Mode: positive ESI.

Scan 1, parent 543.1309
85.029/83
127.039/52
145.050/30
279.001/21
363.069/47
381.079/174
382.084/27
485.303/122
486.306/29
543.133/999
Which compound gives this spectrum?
Mass differences fit C6H10O5 to 381.079, C6H12O6 to 363.069. By mass alone: 85.029 C4H5O2+. tR 17 s.

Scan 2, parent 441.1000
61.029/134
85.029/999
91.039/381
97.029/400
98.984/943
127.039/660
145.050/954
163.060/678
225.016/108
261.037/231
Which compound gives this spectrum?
C12H26O15P+; most likely C12H25O15P as [M+H]+. No structure assigned. tR 18 s.
Fragment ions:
- 61.029 = C2H5O2+
- 85.029 = C4H5O2+
- 91.039 = C3H7O3+
- 97.029 = C5H5O2+
- 98.984 = H4O4P+
- 127.039 = C6H7O3+
- 145.050 = C6H9O4+
- 163.060 = C6H11O5+
- 225.016 = C6H10O7P+
- 261.037 = C6H14O9P+

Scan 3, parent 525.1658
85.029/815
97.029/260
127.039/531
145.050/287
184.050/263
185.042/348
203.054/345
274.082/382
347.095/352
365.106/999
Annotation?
By mass alone: 85.029 C4H5O2+. tR 19 s.

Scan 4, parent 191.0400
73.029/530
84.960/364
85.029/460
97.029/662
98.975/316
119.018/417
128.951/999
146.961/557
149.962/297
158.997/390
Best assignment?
Unassigned. tR 25 s.

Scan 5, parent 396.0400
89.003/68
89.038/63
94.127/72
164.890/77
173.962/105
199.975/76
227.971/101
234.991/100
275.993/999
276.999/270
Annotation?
By mass alone: 89.038 C7H5+. Ranked ion formulas (unconfirmed): C11H19NNaO9S2+, score 0.49; C16H14NO9S+, score 0.14. tR 26 s.

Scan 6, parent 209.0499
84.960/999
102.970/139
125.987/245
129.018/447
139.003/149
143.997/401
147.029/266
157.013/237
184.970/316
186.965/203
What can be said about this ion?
No confident match or formula. tR 27 s.

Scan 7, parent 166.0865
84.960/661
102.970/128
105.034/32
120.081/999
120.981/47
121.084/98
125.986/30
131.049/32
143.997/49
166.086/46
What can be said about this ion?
Likely Phenylalanine, NC(Cc1ccccc1)C(=O)O (C9H11NO2, [M+H]+). tR 32 s.
Structure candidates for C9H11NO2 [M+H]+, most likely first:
- Phenylalanine, NC(Cc1ccccc1)C(=O)O: 83%
- not listed: 17%
Fragment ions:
- 120.081 = C8H10N+ phenylalanine immonium
- 166.086 = C9H12NO2+ precursor

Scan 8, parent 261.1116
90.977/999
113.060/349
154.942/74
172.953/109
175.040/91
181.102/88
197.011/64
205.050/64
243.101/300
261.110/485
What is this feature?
Tentative composition C15H17O4+. This scan alone may not settle the call. tR 177 s.

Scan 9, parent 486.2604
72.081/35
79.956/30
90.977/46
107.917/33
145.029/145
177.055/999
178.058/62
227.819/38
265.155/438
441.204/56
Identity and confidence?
Ranked ion formulas (unconfirmed): C26H36N3O6+, score 0.17. tR 179 s.

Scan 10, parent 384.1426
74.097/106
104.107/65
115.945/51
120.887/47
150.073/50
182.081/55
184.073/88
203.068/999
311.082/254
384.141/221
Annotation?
By mass alone: 104.107 C5H14NO+, 74.097 C4H12N+. tR 187 s.

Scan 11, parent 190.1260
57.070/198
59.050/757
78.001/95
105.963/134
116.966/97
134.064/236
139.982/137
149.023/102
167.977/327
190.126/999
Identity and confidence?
C9H20NOS+; most likely C9H19NOS as [M+H]+. No structure assigned. tR 209 s.
Structure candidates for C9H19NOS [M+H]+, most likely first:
- dibutylcarbamothioic S-acid, CCCCN(CCCC)C(=O)S: 5%
- bis(2-methylpropyl)carbamothioic S-acid, CC(C)CN(CC(C)C)C(=O)S: 5%
- not listed: 90%
Fragment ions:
- 57.070 = C4H9+
- 59.050 = C3H7O+
- 78.001 = CH4NOS+
- 134.064 = C5H12NOS+ (loss of C4H8)
- 190.126 = C9H20NOS+ precursor

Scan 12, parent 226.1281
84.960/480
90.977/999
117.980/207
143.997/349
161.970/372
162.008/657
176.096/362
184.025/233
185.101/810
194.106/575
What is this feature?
Unknown. tR 229 s.

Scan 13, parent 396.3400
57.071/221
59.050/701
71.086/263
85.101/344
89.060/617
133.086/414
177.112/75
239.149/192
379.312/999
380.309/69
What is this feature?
Mass differences fit NH3 to 379.312. By mass alone: 89.060 C4H9O2+, 85.101 C6H13+, 71.086 C5H11+, 59.050 C3H7O+, 57.071 C4H9+. tR 308 s.

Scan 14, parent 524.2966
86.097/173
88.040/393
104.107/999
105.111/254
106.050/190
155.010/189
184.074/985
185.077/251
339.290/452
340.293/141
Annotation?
Probably LPS 18:1, C24H46NO9P, as [M+H]+. This scan alone may not settle the call. tR 313 s.
Fragment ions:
- 86.097 = C5H12N+
- 88.040 = C3H6NO2+
- 104.107 = C5H14NO+
- 106.050 = C3H8NO3+
- 155.010 = C3H8O5P+
- 184.074 = C5H15NO4P+
- 339.290 = C21H39O3+

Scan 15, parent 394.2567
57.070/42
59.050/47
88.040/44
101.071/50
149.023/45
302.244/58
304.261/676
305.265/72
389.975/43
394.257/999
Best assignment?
By mass alone: 101.071 C4H9N2O+, 88.040 C3H6NO2+, 59.050 C3H7O+, 57.070 C4H9+. tR 314 s.

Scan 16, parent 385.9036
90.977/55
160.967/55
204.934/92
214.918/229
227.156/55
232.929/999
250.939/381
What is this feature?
Likely inorganic or metal-containing ion. tR 473 s.

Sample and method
Acquired on: Q Exactive
Study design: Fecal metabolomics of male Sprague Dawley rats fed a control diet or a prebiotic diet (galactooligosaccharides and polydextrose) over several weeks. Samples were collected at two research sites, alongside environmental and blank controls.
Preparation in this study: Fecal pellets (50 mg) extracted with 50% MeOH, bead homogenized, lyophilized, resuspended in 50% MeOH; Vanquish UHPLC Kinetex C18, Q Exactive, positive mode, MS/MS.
Material: food
Treatment: control diet
Run type: medium control
Title: ONR RatStudy
Keywords: Sleep Deprivation
